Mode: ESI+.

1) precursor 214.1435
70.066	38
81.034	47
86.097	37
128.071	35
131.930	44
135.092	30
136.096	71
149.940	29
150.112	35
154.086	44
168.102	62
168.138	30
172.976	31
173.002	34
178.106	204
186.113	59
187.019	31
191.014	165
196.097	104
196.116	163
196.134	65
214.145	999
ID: Likely formula C11H19NO3 ([M+H]+, ion C11H20NO3+). Eluted at 0.7 min.

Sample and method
Source given for the study: cereal vinegar sediment (food)
Instrument: Q Exactive HF-X
Study design: Untargeted LC-MS/MS profiling of the metabolite composition of cereal vinegar sediment, a precipitate from traditional grain vinegar. Runs are replicate extracts of the same sediment in positive mode; the hepatoprotective mouse study is not part of these runs.
Preparation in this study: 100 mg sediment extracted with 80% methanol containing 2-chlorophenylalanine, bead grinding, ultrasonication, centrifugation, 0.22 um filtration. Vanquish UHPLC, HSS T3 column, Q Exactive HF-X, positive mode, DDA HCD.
Extract: 80% methanol
Method: positive mode, HSS T3, Q Exactive HF-X
Material: cereal vinegar sediment
Data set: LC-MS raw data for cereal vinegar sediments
